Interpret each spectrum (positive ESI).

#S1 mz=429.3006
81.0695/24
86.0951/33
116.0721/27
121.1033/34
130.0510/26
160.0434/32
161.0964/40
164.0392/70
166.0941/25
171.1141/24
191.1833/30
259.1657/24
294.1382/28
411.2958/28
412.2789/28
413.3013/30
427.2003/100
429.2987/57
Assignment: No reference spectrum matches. No confident formula. Fragments with one fitting formula: 116.0721 C5H10NO2+, 86.0951 C5H12N+. Often a marker: 86.0951 (leucine or isoleucine immonium); isomers are possible. Eluted at 325 s.

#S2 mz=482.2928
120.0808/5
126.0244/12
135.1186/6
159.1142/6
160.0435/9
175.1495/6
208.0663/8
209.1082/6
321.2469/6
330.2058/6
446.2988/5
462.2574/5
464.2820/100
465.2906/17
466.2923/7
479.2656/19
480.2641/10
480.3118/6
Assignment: Best ion formula, uncertain: C23H40N5O6+. This spectrum alone may not be enough to confirm it. Eluted at 333 s.

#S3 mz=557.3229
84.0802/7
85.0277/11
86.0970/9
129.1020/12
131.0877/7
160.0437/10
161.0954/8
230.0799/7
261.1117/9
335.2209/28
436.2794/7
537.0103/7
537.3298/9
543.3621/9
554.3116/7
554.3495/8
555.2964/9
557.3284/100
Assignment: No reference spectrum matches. No confident formula. Fragments with one fitting formula: 86.0970 C5H12N+, 84.0802 C5H10N+. Often a marker: 86.0970 (leucine or isoleucine immonium), 84.0802 (lysine or pipecolate immonium); isomers are possible. Eluted at 360 s.

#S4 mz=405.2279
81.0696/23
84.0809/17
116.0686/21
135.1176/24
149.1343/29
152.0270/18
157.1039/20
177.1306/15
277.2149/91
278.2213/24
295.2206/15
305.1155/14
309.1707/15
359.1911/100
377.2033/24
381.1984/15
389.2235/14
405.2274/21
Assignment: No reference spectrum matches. No confident formula. Fragments with one fitting formula: 149.1343 C11H17+, 135.1176 C10H15+, 84.0809 C5H10N+. Often a marker: 84.0809 (lysine or pipecolate immonium); isomers are possible. Eluted at 377 s.

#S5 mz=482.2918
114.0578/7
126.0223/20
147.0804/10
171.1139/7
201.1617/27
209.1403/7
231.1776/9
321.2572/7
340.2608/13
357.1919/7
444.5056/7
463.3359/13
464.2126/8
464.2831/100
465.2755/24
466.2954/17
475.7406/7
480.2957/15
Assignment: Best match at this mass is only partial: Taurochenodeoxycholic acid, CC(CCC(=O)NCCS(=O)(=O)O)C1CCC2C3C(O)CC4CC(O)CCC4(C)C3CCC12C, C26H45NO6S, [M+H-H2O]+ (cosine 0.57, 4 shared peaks). No confident formula. Mass differences fit H2O to 464.2831. Eluted at 404 s.

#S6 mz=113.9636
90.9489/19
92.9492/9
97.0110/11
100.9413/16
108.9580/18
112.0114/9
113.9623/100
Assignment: Likely inorganic or metal-containing ion. Eluted at 405 s.

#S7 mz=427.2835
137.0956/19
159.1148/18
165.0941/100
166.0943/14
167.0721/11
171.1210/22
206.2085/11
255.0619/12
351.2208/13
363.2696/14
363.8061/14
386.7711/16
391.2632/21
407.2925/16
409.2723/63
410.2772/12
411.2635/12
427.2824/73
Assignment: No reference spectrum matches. No confident formula. Mass differences fit H2O to 409.2723, 2 H2O to 391.2632, CH2O2 + H2O to 363.2696. Eluted at 415 s.

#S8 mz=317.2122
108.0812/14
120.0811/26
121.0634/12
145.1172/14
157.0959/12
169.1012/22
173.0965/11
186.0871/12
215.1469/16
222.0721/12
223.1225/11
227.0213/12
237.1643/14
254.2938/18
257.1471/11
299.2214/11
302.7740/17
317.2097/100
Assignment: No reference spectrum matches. No confident formula. Fragments with one fitting formula: 108.0812 C7H10N+. Eluted at 428 s.

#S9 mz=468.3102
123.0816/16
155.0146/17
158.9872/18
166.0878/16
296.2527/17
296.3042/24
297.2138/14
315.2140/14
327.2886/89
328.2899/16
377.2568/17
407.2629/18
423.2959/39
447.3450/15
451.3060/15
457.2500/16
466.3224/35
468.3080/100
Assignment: Composition C22H47NO7P+; not identified further. This scan alone may not settle the call. Eluted at 467 s.

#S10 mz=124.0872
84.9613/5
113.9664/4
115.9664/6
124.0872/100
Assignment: Best ion formula, uncertain: C6H10N3+. Eluted at 500 s.

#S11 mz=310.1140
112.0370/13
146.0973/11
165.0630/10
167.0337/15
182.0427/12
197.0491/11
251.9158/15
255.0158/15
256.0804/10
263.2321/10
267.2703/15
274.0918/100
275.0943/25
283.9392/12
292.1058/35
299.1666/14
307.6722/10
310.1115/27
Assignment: Best ion formula, uncertain: C11H20NO9+. Eluted at 509 s.
Candidates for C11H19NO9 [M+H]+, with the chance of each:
- Aceneuramic acid, CC(=O)NC(C(O)CC(=O)C(=O)O)C(O)C(O)C(O)CO: 25%
- N-acetylneuraminate, CC(=O)NC1C(O)CC(O)(C(=O)O)OC1C(O)C(O)CO: 10%
- CC(=O)NC(C(O)C(O)CO)C1OC(O)(C(=O)O)CC1O: 7%
- something else: 58%

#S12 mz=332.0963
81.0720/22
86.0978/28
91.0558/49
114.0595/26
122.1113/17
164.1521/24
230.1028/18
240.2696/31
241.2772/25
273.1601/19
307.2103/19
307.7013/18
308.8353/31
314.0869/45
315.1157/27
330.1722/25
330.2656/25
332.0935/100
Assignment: Composition C11H19NNaO9+; not identified further. Another ion of the same compound would help confirm this. Eluted at 516 s.

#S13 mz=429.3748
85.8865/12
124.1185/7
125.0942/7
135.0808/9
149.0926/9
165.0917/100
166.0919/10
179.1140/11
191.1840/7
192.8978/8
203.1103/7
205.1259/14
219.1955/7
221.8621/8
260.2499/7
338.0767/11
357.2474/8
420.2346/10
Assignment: Main product ions: 165.0917 C10H13O2+, 135.0808 C9H11O+. Best ion formula, uncertain: C29H49O2+. Eluted at 521 s.

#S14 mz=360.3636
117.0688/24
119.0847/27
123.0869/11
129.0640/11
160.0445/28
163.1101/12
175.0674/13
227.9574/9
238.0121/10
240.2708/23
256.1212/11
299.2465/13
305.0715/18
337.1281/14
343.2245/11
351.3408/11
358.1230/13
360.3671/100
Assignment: Best ion formula, uncertain: C25H46N+. This scan alone may not settle the call. Some main peaks are unassigned, so the spectrum may be mixed. Eluted at 536 s.

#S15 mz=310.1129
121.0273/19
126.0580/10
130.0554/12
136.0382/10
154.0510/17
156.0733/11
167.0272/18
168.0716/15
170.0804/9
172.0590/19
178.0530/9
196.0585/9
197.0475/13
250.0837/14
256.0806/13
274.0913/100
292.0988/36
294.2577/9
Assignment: Main product ions: 274.0913 C11H16NO7+, 172.0590 C7H10NO4+, 121.0273 C7H5O2+. Ion C11H20NO9+, likely [M+H]+ of C11H19NO9; structure open. Eluted at 542 s.
Candidates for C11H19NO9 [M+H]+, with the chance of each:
- N-acetylneuraminate, CC(=O)NC1C(O)CC(O)(C(=O)O)OC1C(O)C(O)CO: 34%
- Aceneuramic acid, CC(=O)NC(C(O)CC(=O)C(=O)O)C(O)C(O)C(O)CO: 11%
- CC(=O)NC(C(O)C(O)CO)C1OC(O)(C(=O)O)CC1O: 9%
- CC(=O)NC1C(O)CC2(OC1C(O)C(O)CO)OC2(O)O: 6%
- CC(=O)NC1C(O)CC(O)(C(=O)O)OC(C(O)CO)C1O: 5%
- something else: 35%

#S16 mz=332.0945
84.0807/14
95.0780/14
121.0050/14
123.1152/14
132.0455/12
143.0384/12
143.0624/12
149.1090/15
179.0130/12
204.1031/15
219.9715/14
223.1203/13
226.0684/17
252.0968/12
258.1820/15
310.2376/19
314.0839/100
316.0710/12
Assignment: Ion C11H19NNaO9+, likely [M+Na]+ of C11H19NO9; structure open. Another ion of the same compound would help confirm this. Eluted at 549 s.

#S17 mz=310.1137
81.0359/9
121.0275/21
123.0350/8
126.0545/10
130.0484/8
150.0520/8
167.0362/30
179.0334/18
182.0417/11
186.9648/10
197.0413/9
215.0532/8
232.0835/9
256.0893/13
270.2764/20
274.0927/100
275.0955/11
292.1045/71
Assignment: Tentatively N-acetylneuraminate, CC(=O)NC1C(O)CC(O)(C(=O)O)OC1C(O)C(O)CO or a related isomer (C11H19NO9, [M+H]+). Eluted at 608 s.
Candidates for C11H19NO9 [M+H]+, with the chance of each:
- N-acetylneuraminate, CC(=O)NC1C(O)CC(O)(C(=O)O)OC1C(O)C(O)CO: 25%
- CC(=O)NC1C(O)CC2(OC1C(O)C(O)CO)OC2(O)O: 20%
- CC(=O)NC(C(O)C(O)CO)C1OC(O)(C(=O)O)CC1O: 18%
- Aceneuramic acid, CC(=O)NC(C(O)CC(=O)C(=O)O)C(O)C(O)C(O)CO: 11%
- O=CCNC1C(O)CC(O)(C(=O)O)OC1C(O)C(O)CO: 3%
- something else: 23%

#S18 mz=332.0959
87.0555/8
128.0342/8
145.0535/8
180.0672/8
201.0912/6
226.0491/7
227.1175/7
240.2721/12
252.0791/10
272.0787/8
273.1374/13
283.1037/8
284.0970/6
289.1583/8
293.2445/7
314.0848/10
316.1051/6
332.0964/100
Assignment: Composition C11H19NNaO9+; not identified further. This scan alone may not settle the call. Eluted at 617 s.

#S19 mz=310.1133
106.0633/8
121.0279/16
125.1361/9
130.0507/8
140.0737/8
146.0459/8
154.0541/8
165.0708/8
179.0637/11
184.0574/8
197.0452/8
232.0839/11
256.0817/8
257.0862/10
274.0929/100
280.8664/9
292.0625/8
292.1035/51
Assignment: Ion C11H20NO9+, likely [M+H]+ of C11H19NO9; structure open. Likely class: Organooxygen compounds. Eluted at 643 s.
Candidates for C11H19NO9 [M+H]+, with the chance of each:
- N-acetylneuraminate, CC(=O)NC1C(O)CC(O)(C(=O)O)OC1C(O)C(O)CO: 25%
- CC(=O)NC(C(O)C(O)CO)C1OC(O)(C(=O)O)CC1O: 11%
- Aceneuramic acid, CC(=O)NC(C(O)CC(=O)C(=O)O)C(O)C(O)C(O)CO: 7%
- CC(=O)NC1C(O)CC2(OC1C(O)C(O)CO)OC2(O)O: 7%
- something else: 50%

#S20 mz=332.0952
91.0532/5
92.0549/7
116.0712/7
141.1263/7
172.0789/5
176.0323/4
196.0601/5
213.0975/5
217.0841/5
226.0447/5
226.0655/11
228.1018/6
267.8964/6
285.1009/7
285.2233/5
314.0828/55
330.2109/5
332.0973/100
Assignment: Fragments: 314.0828 C11H17NNaO8+, 213.0975 C7H17O7+, 141.1263 C9H17O+, 116.0712 C5H10NO2+. Ion C11H19NNaO9+, likely [M+Na]+ of C11H19NO9; structure open. Eluted at 652 s.
Candidates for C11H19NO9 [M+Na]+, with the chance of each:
- N-acetylneuraminate, CC(=O)NC1C(O)CC(O)(C(=O)O)OC1C(O)C(O)CO: 16%
- something else: 84%

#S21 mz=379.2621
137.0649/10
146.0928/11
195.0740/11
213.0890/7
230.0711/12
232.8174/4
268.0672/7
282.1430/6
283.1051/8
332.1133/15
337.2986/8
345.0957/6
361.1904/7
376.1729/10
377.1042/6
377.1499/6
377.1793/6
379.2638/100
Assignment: Best ion formula, uncertain: C24H36NaO2+. Another ion of the same compound would help confirm this. Eluted at 673 s.

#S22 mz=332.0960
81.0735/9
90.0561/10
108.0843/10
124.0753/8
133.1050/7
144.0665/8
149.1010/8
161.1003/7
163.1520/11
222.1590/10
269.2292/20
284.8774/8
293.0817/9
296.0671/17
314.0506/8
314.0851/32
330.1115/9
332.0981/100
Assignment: Best ion formula, uncertain: C11H19NNaO9+. This scan alone may not settle the call. Eluted at 685 s.

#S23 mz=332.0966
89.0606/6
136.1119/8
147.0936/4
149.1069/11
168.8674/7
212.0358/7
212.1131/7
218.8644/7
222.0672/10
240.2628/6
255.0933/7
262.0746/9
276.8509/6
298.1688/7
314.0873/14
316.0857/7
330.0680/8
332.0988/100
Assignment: Best ion formula, uncertain: C11H19NNaO9+. Another ion of the same compound would help confirm this. Eluted at 731 s.

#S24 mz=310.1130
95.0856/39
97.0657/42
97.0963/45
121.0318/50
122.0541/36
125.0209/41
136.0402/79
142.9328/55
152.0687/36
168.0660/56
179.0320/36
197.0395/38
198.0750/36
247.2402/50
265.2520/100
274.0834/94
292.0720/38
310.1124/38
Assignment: Best ion formula, uncertain: C11H20NO9+. This scan alone may not settle the call. Eluted at 742 s.

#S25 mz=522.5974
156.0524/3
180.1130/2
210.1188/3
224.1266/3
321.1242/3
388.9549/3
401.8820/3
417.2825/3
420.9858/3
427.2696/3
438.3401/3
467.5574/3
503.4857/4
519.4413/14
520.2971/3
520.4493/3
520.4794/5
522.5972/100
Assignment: Best ion formula, uncertain: C36H76N+. Eluted at 780 s.

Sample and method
Sample origin: Mus musculus
Acquired on: maXis
Preparation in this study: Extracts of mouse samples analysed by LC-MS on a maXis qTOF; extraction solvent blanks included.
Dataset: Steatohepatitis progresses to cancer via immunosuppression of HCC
